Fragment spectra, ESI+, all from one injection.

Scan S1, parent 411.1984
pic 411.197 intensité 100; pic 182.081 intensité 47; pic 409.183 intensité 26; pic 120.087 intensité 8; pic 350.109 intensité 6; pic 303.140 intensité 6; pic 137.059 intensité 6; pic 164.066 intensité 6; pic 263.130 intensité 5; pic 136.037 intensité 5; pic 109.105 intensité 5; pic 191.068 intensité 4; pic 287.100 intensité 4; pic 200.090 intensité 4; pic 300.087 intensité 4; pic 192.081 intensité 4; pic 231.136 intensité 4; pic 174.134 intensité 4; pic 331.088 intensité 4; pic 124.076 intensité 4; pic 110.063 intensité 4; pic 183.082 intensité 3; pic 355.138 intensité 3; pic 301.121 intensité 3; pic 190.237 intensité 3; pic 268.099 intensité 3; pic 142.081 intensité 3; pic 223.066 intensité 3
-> By mass alone: 174.134 C6H16N5O+, 124.076 C7H10NO+. Retention 161 s.

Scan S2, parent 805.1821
pic 153.018 intensité 100 = C7H5O4+; pic 237.039 intensité 40 = C11H9O6+; pic 357.085 intensité 21; pic 303.047 intensité 16; pic 154.024 intensité 15; pic 297.063 intensité 14; pic 279.051 intensité 11 = C13H11O7+; pic 287.054 intensité 10 = C15H11O6+; pic 261.039 intensité 10 = C13H9O6+; pic 109.028 intensité 9 = C6H5O2+; pic 209.043 intensité 7 = C10H9O5+; pic 339.067 intensité 7; pic 543.212 intensité 6; pic 177.053 intensité 6; pic 211.173 intensité 6; pic 167.070 intensité 5 = C9H11O3+; pic 151.084 intensité 5; pic 187.072 intensité 5; pic 221.046 intensité 5; pic 207.030 intensité 5; pic 183.061 intensité 5; pic 212.171 intensité 5; pic 207.059 intensité 4; pic 272.060 intensité 4; pic 395.197 intensité 4 = C28H27O2+; pic 191.069 intensité 4 = C11H11O3+; pic 267.043 intensité 4; pic 325.119 intensité 4
-> Best ion formula, uncertain: C36H37O21+. Estimated probability 0.57. Retention 202 s.

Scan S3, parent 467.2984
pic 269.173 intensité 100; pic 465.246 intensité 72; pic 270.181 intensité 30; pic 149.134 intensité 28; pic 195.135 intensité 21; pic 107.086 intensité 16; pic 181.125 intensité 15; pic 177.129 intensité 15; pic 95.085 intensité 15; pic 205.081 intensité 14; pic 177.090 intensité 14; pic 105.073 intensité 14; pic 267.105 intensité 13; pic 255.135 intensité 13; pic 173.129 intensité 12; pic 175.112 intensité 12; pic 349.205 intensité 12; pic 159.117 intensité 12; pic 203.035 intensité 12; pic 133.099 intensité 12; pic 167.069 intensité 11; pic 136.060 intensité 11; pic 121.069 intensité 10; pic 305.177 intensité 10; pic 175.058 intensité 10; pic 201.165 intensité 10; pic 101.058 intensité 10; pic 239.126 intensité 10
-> By mass alone: 159.117 C12H15+, 95.085 C7H11+. Retention 237 s.

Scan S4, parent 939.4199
pic 481.203 intensité 100; pic 153.018 intensité 39 = C7H5O4+; pic 482.210 intensité 21; pic 211.168 intensité 14 = C13H23O2+; pic 305.024 intensité 8; pic 212.172 intensité 6; pic 437.208 intensité 6; pic 483.212 intensité 5; pic 287.060 intensité 4 = C8H15O11+; pic 237.040 intensité 3; pic 509.087 intensité 3; pic 357.079 intensité 3; pic 460.213 intensité 3; pic 154.021 intensité 3; pic 438.222 intensité 3; pic 194.158 intensité 3; pic 193.154 intensité 3; pic 261.037 intensité 3; pic 449.073 intensité 3; pic 339.065 intensité 2; pic 389.058 intensité 2; pic 511.108 intensité 2; pic 429.179 intensité 2; pic 245.156 intensité 2; pic 323.182 intensité 2; pic 393.192 intensité 2; pic 431.072 intensité 2; pic 175.150 intensité 2
-> C44H68NaO20+; most likely C22H34O10 as [2M+Na]+. No structure assigned. Another ion of the same compound would help confirm this. Estimated probability 0.89. Retention 217 s.

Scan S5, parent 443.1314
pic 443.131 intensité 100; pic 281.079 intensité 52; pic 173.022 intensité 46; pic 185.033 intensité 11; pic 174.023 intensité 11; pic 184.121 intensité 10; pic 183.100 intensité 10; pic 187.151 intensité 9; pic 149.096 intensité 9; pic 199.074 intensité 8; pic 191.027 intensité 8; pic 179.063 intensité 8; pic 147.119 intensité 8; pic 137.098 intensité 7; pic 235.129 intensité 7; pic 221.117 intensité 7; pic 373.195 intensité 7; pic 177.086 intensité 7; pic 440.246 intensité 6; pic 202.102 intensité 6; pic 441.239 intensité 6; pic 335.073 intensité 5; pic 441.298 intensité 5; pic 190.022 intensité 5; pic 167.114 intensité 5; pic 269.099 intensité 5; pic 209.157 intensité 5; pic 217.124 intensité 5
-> Precursor loses C6H10O5 to 281.079. By mass alone: 149.096 C10H13O+. Retention 234 s.

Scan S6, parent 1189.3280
pic 315.072 intensité 100 = C13H15O9+; pic 433.113 intensité 36 = C21H21O10+; pic 287.054 intensité 34 = C15H11O6+; pic 279.049 intensité 31 = C13H11O7+; pic 297.059 intensité 31 = C13H13O8+; pic 316.078 intensité 24; pic 233.046 intensité 20; pic 153.018 intensité 17 = C7H5O4+; pic 769.159 intensité 16 = C36H33O19+; pic 770.167 intensité 14 = C36H34O19+•; pic 280.051 intensité 13; pic 337.050 intensité 12; pic 237.038 intensité 12 = C11H9O6+; pic 249.041 intensité 11; pic 434.115 intensité 10; pic 137.057 intensité 7; pic 251.056 intensité 7; pic 317.087 intensité 5 = C13H17O9+; pic 261.037 intensité 5; pic 595.171 intensité 5; pic 771.169 intensité 5; pic 804.702 intensité 5; pic 347.212 intensité 4; pic 298.062 intensité 4; pic 559.127 intensité 4; pic 433.196 intensité 4 = C34H25+; pic 145.048 intensité 4; pic 609.682 intensité 4
-> The ion is C54H61O30+. This scan alone may not settle the call. Estimated probability 0.96. Retention 186 s.
Possible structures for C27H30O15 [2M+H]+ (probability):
  Kaempferol-3-O-glucoside-7-O-rhamnoside, CC1OC(Oc2cc(O)c3c(=O)c(OC4OC(CO)C(O)C(O)C4O)c(-c4ccc(O)cc4)oc3c2)C(O)C(O)C1O: 30%
  other: 70%

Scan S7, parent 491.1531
pic 329.102 intensité 100 = C18H17O6+; pic 314.079 intensité 33 = C17H14O6+•; pic 330.103 intensité 15; pic 275.145 intensité 7; pic 99.045 intensité 7 = C5H7O2+; pic 185.128 intensité 7; pic 285.191 intensité 6; pic 127.037 intensité 5; pic 315.081 intensité 5; pic 161.094 intensité 5; pic 163.073 intensité 5; pic 331.108 intensité 5; pic 329.062 intensité 5; pic 135.078 intensité 5; pic 145.061 intensité 5; pic 489.290 intensité 4; pic 173.097 intensité 4; pic 121.104 intensité 4; pic 121.065 intensité 4; pic 471.317 intensité 4; pic 105.069 intensité 4; pic 157.095 intensité 4; pic 303.202 intensité 4; pic 163.113 intensité 4; pic 213.159 intensité 4; pic 249.156 intensité 3; pic 230.154 intensité 3; pic 237.156 intensité 3
-> C24H27O11+; most likely C24H26O11 as [M+H]+. No structure assigned. Class: Flavonoids. Estimated probability 0.79. Retention 255 s.

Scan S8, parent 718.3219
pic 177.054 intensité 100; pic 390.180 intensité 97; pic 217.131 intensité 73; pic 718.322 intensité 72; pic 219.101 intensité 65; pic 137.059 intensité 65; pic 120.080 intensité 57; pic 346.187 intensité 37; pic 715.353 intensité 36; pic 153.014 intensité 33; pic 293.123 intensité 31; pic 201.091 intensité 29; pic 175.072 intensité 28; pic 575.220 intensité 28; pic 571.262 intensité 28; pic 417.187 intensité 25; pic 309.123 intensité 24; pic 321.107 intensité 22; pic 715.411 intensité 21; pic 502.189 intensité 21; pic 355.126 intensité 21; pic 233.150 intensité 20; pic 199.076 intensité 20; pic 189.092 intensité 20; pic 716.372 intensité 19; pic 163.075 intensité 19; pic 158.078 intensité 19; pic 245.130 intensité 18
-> By mass alone: 120.080 C8H10N+. Retention 241 s.

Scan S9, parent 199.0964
pic 154.063 intensité 100 = C8H10O3+•; pic 139.039 intensité 91 = C7H7O3+ (loss of C3H8O); pic 181.086 intensité 67 = C10H13O3+ (loss of H2O); pic 138.069 intensité 36; pic 123.043 intensité 30 = C7H7O2+ (loss of C3H8O2); pic 148.050 intensité 30; pic 167.036 intensité 14; pic 111.050 intensité 11; pic 137.060 intensité 11 = C8H9O2+ (loss of C2H6O2); pic 107.011 intensité 10; pic 122.037 intensité 9; pic 140.048 intensité 9; pic 111.085 intensité 8; pic 182.095 intensité 8; pic 107.086 intensité 8; pic 169.086 intensité 8 = C9H13O3+ (loss of CH2O); pic 166.083 intensité 7; pic 133.031 intensité 7; pic 157.050 intensité 7 = C7H9O4+ (loss of C3H6); pic 108.062 intensité 7; pic 168.041 intensité 6; pic 109.042 intensité 6; pic 95.055 intensité 6; pic 137.093 intensité 6; pic 119.084 intensité 6; pic 105.069 intensité 6 = C8H9+ (loss of C2H6O4); pic 167.067 intensité 6; pic 109.024 intensité 6
-> Likely 3,4,5-Trimethoxybenzyl alcohol, COc1cc(CO)cc(OC)c1OC (C10H14O4, [M+H]+). Estimated probability 0.71. Retention 171 s.
Possible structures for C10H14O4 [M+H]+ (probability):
  3,4,5-Trimethoxybenzyl alcohol, COc1cc(CO)cc(OC)c1OC: 71%
  other: 29%

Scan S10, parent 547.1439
pic 207.064 intensité 100 = C11H11O4+; pic 175.038 intensité 44 = C10H7O3+; pic 147.044 intensité 14 = C9H7O2+; pic 208.067 intensité 10; pic 219.101 intensité 10 = C13H15O3+; pic 153.018 intensité 9 = C7H5O4+; pic 179.033 intensité 8 = C9H7O4+; pic 177.055 intensité 6 = C10H9O3+; pic 176.044 intensité 5; pic 545.326 intensité 4; pic 119.053 intensité 4; pic 171.029 intensité 3; pic 178.052 intensité 3; pic 351.110 intensité 3; pic 371.143 intensité 3; pic 192.041 intensité 2; pic 195.068 intensité 2; pic 143.087 intensité 2; pic 127.034 intensité 2; pic 545.268 intensité 2; pic 151.073 intensité 2; pic 163.038 intensité 2; pic 121.102 intensité 2; pic 180.039 intensité 2; pic 249.113 intensité 2; pic 151.047 intensité 2; pic 179.066 intensité 2; pic 145.050 intensité 2
-> C26H27O13+; most likely C26H26O13 as [M+H]+. No structure assigned. Estimated probability 0.75. Retention 214 s.
Possible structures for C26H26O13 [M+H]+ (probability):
  COc1cc(C=CC(=O)OCC2OC(Oc3cc4oc(=O)ccc4cc3O)C(O)C(O)C2O)cc(OC)c1O (in silico): 6%
  COc1cc(C=CC(=O)OCC2OC(Oc3cc4ccc(=O)oc4cc3O)C(O)C(O)C2O)cc(OC)c1O (in silico): 6%
  other: 88%

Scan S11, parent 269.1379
pic 163.110 intensité 100; pic 145.101 intensité 60 = C11H13+; pic 173.096 intensité 29 = C12H13O+ (loss of C2H8O4); pic 187.111 intensité 27 = C13H15O+ (loss of CH6O4); pic 158.073 intensité 24 = C11H10O+•; pic 159.120 intensité 19; pic 105.070 intensité 19 = C8H9+; pic 131.088 intensité 17; pic 164.114 intensité 14; pic 145.065 intensité 14 = C10H9O+; pic 117.069 intensité 12 = C9H9+; pic 191.104 intensité 12; pic 188.114 intensité 12; pic 169.100 intensité 11 = C13H13+; pic 121.065 intensité 9 = C8H9O+; pic 107.086 intensité 9 = C8H11+; pic 119.086 intensité 9 = C9H11+; pic 172.090 intensité 8; pic 215.107 intensité 8 = C14H15O2+ (loss of 3 H2O); pic 107.045 intensité 7; pic 159.090 intensité 7; pic 144.095 intensité 7; pic 122.070 intensité 7; pic 123.078 intensité 7; pic 97.070 intensité 7; pic 143.086 intensité 7 = C11H11+; pic 233.119 intensité 7; pic 133.064 intensité 7 = C9H9O+
-> C14H21O5+; most likely C14H20O5 as [M+H]+. No structure assigned. Estimated probability 0.91. Retention 219 s.

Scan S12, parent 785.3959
pic 443.279 intensité 100 = C27H39O5+; pic 461.288 intensité 96 = C27H41O6+; pic 369.242 intensité 33 = C24H33O3+; pic 462.293 intensité 31; pic 444.278 intensité 29; pic 351.232 intensité 25 = C24H31O2+; pic 387.249 intensité 16; pic 463.296 intensité 12; pic 185.132 intensité 12 = C14H17+; pic 352.231 intensité 12; pic 323.235 intensité 9 = C23H31O+; pic 623.336 intensité 9; pic 415.285 intensité 9 = C26H39O4+; pic 388.253 intensité 9; pic 333.218 intensité 8; pic 143.088 intensité 8; pic 341.243 intensité 8; pic 215.137 intensité 7; pic 463.144 intensité 7 = C19H27O13+; pic 155.090 intensité 7; pic 221.128 intensité 7; pic 157.102 intensité 6; pic 425.264 intensité 6; pic 271.172 intensité 6; pic 229.152 intensité 6; pic 213.160 intensité 6; pic 335.231 intensité 6; pic 324.174 intensité 6
-> C39H61O16+; most likely C39H60O16 as [M+H]+. No structure assigned. Estimated probability 0.82. Retention 266 s.

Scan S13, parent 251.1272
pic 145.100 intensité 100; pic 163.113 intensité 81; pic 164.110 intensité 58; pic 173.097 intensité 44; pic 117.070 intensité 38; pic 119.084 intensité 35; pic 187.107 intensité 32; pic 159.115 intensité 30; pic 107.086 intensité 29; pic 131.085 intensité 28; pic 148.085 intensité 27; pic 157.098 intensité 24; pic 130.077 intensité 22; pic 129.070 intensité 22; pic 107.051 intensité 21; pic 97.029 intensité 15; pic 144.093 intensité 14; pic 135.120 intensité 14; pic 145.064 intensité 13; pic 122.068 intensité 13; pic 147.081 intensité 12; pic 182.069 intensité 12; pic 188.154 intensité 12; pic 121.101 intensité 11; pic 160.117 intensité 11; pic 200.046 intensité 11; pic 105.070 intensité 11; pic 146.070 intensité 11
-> The ion is C14H19O4+. Another ion of the same compound would help confirm this. Much of the strong signal is not assigned to this ion. Retention 206 s.

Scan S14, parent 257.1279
pic 242.104 intensité 100 = C14H14N2O2+•; pic 229.133 intensité 91 = C14H17N2O+ (loss of CO); pic 200.092 intensité 70; pic 241.096 intensité 69 = C14H13N2O2+ (loss of CH4); pic 213.102 intensité 62 = C13H13N2O+ (loss of C2H4O); pic 228.090 intensité 57 = C13H12N2O2+•; pic 201.135 intensité 47; pic 212.108 intensité 46 = C14H14NO+ (loss of CH3NO); pic 201.103 intensité 46 = C12H13N2O+ (loss of C3H4O); pic 214.109 intensité 43 = C13H14N2O+•; pic 229.095 intensité 42; pic 213.061 intensité 41; pic 200.126 intensité 36; pic 171.093 intensité 32; pic 186.112 intensité 30; pic 199.091 intensité 29; pic 227.083 intensité 27; pic 197.084 intensité 26 = C13H11NO+•; pic 183.093 intensité 23 = C12H11N2+ (loss of C3H6O2); pic 211.088 intensité 21; pic 257.126 intensité 21 = C15H17N2O2+ precursor; pic 168.083 intensité 20; pic 187.087 intensité 19 = C11H11N2O+ (loss of C4H6O); pic 170.091 intensité 19; pic 173.107 intensité 19 = C11H13N2+ (loss of C4H4O2); pic 156.085 intensité 17; pic 240.101 intensité 17 = C15H14NO2+ (loss of NH3); pic 154.076 intensité 17
-> Best ion formula, uncertain: C15H17N2O2+. Estimated probability 0.82. Retention 256 s.

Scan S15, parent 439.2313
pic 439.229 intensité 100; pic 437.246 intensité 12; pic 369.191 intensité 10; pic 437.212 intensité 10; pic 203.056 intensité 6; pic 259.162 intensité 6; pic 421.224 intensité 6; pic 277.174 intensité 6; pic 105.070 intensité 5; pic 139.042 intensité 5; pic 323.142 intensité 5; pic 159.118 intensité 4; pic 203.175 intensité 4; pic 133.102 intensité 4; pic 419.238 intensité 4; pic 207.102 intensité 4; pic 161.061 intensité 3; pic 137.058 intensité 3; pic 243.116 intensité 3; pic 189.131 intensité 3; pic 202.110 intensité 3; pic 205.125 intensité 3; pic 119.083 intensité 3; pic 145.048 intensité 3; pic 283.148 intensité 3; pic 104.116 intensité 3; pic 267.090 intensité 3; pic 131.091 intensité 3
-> By mass alone: 133.102 C10H13+, 105.070 C8H9+. Retention 223 s.

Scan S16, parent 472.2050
pic 265.117 intensité 100 = C13H17N2O4+; pic 208.097 intensité 63 = C11H14NO3+; pic 162.092 intensité 35 = C10H12NO+; pic 289.115 intensité 29 = C12H19NO7+•; pic 180.100 intensité 25; pic 469.127 intensité 25; pic 266.122 intensité 24; pic 177.055 intensité 21 = C10H9O3+; pic 319.133 intensité 19 = C21H19O3+; pic 325.136 intensité 16; pic 317.086 intensité 15; pic 283.120 intensité 13 = C17H17NO3+•; pic 131.086 intensité 12 = C10H11+; pic 175.038 intensité 12 = C10H7O3+; pic 209.046 intensité 11 = C13H7NO2+•; pic 151.041 intensité 11; pic 437.179 intensité 11; pic 173.120 intensité 11 = C12H15N+•; pic 469.234 intensité 10; pic 333.143 intensité 10 = C17H21N2O5+; pic 205.098 intensité 9; pic 164.073 intensité 9; pic 223.057 intensité 8; pic 469.212 intensité 8; pic 139.039 intensité 8 = C7H7O3+; pic 470.139 intensité 8; pic 231.068 intensité 8; pic 290.123 intensité 8 = C12H20NO7+
-> The ion is C24H30N3O7+. This scan alone may not settle the call. Estimated probability 0.91. Retention 167 s.

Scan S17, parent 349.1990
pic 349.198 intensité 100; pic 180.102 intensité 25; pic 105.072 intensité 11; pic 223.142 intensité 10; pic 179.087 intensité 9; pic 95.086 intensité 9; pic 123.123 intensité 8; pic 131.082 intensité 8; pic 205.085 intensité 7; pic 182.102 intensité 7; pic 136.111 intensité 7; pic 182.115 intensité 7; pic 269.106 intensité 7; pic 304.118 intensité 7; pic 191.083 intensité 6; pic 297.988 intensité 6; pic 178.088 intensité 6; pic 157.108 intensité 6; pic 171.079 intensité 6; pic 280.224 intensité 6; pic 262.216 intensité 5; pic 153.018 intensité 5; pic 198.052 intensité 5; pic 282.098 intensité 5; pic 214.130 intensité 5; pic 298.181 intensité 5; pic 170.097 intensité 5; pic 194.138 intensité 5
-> By mass alone: 170.097 C12H12N+, 136.111 C9H14N+, 95.086 C7H11+. Retention 271 s.

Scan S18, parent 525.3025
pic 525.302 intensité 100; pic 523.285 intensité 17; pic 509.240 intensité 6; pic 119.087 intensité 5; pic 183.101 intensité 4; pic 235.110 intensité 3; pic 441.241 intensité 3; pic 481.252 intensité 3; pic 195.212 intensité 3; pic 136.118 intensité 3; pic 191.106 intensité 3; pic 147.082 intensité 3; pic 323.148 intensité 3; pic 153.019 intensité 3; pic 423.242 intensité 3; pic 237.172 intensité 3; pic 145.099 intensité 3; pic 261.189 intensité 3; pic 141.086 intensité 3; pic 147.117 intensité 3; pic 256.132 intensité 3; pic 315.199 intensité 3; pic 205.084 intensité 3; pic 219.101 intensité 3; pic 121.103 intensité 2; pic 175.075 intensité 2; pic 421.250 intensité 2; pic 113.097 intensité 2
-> By mass alone: 147.117 C11H15+, 113.097 C7H13O+. Retention 237 s.

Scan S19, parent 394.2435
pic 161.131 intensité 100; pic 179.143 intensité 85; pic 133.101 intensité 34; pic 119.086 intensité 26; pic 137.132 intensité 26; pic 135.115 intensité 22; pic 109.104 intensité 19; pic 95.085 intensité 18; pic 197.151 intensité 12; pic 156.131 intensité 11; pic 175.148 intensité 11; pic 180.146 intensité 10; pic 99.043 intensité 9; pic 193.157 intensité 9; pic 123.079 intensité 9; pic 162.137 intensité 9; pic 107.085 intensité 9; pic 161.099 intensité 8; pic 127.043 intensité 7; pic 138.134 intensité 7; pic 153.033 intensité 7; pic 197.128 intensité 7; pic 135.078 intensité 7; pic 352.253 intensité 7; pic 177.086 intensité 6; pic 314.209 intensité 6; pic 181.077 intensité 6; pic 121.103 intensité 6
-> By mass alone: 137.132 C10H17+, 133.101 C10H13+, 119.086 C9H11+, 107.085 C8H11+, 95.085 C7H11+. Retention 230 s.

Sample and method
Species: Acer (maple)
Instrument: maXis
Study design: Deconstruction of a lab-maintained Atta texana fungus garden into maple leaves, garden layers (top to bottom) and trash sections to map molecular changes as plant substrate is predigested. Extracts were profiled by LC-MS/MS.
Method: maXis Q-TOF, C18, positive ESI
Material: maple leaves
Extract: DCM:MeOH 2:1
Title: 3DAtta texana fungus garden
Accession: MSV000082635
